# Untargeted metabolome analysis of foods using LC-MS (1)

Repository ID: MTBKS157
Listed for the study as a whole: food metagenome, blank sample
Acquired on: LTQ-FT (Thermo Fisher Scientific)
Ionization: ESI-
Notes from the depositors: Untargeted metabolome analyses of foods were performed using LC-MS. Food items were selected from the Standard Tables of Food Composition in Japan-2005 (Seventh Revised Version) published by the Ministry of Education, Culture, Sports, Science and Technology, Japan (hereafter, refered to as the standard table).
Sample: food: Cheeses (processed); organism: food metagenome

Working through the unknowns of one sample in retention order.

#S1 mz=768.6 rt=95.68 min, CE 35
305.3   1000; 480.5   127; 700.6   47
Best ion formula, uncertain: C43H79NO8P-. This scan alone may not settle the call. Confidence 0.84.

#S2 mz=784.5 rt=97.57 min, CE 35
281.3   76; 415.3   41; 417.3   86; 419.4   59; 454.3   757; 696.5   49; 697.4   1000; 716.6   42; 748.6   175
A weak lead: PS 36:3, C42H76NO10P, [M-H]-. This scan alone may not settle the call. Confidence 0.67.

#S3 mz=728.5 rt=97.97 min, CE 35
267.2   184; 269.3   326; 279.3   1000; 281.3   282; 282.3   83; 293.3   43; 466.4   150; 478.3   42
Best ion formula, uncertain: C40H75NO8P-. This scan alone may not settle the call.

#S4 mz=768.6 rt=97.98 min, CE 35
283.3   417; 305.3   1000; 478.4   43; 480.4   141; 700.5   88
Best ion formula, uncertain: C43H79NO8P-. This scan alone may not settle the call.

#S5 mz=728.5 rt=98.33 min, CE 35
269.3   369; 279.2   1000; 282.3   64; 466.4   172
C40H75NO8P-; most likely C40H76NO8P as [M-H]-. No structure assigned. Confidence 0.74.

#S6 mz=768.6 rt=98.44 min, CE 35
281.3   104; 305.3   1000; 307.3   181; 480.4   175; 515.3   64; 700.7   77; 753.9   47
Best ion formula, uncertain: C43H79NO8P-. This scan alone may not settle the call. Confidence 0.73.

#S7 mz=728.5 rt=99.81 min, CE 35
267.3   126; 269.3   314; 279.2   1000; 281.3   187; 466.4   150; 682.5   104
C40H75NO8P-; most likely C40H76NO8P as [M-H]-. No structure assigned. Confidence 0.74.

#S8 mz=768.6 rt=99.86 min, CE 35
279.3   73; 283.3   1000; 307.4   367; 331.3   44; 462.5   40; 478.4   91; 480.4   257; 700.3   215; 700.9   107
Best ion formula, uncertain: C43H79NO8P-.

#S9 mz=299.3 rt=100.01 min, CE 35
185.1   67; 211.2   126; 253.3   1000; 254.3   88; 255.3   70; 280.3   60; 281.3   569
Best ion formula, uncertain: C18H35O3-. This scan alone may not settle the call.

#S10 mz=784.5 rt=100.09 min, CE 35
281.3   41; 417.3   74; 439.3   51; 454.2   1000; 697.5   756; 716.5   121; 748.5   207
Best ion formula, uncertain: C42H75NO10P-. This scan alone may not settle the call. The spectrum may be mixed.

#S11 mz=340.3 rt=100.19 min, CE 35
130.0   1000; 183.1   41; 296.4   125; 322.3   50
Best ion formula, uncertain: C20H38NO3-.

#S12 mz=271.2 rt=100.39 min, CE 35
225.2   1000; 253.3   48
Best ion formula, uncertain: C16H31O3-. This scan alone may not settle the call.

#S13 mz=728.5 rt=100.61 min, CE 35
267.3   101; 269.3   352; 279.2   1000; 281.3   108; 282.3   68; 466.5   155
Best ion formula, uncertain: C40H75NO8P-. This scan alone may not settle the call. Confidence 0.71.

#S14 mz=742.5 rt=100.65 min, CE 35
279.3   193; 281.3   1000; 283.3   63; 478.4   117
C41H77NO8P-; most likely C41H78NO8P as [M-H]-. No structure assigned. Class: Glycerophospholipids. Confidence 0.71.

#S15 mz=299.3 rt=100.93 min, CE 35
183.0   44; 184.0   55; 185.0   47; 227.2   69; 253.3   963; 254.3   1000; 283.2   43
Best ion formula, uncertain: C18H35O3-. This scan alone may not settle the call.

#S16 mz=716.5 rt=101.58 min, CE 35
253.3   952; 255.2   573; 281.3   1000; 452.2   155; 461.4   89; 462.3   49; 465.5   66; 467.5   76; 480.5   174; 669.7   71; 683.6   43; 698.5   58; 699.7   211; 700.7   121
Best ion formula, uncertain: C39H75NO8P-. This scan alone may not settle the call.

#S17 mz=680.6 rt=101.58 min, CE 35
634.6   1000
Best ion formula, uncertain: C42H82NO5-. This scan alone may not settle the call.

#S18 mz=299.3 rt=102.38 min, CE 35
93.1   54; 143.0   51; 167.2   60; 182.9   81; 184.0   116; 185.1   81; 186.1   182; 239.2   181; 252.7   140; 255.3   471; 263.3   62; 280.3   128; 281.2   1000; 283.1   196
Best ion formula, uncertain: C18H35O3-.

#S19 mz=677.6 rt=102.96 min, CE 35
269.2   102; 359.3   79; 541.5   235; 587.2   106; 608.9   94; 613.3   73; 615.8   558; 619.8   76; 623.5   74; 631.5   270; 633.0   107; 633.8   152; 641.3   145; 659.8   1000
Likely inorganic or metal-containing ion. Confidence 0.65.

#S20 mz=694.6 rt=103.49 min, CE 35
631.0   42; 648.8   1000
Likely inorganic or metal-containing ion. Confidence 0.65.

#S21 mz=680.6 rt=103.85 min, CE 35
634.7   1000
Likely inorganic or metal-containing ion. Confidence 0.65.

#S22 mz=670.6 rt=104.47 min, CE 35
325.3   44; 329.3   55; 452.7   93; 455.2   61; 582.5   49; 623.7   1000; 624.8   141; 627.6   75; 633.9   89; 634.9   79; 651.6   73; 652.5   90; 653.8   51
Likely inorganic or metal-containing ion. Confidence 0.65.

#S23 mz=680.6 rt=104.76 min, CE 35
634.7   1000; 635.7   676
Likely inorganic or metal-containing ion. Confidence 0.65.

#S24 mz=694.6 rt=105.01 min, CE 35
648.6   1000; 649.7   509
Best ion formula, uncertain: C43H84NO5-.

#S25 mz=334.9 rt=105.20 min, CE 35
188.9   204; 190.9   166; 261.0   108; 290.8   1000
Likely inorganic or metal-containing ion. Confidence 0.65.

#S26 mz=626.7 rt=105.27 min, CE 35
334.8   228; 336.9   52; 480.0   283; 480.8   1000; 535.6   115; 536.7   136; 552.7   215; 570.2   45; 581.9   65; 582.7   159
Likely inorganic or metal-containing ion. Confidence 0.65.

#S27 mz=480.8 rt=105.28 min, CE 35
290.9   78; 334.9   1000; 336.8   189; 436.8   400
Likely inorganic or metal-containing ion. Confidence 0.65. The spectrum may be mixed.

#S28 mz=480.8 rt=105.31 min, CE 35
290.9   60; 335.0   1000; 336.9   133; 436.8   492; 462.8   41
Likely inorganic or metal-containing ion. Confidence 0.65.

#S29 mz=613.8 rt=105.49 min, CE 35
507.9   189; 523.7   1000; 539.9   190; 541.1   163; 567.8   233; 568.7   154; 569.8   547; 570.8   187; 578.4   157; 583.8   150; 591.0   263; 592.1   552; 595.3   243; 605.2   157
Likely inorganic or metal-containing ion. Confidence 0.65. The spectrum may be mixed.
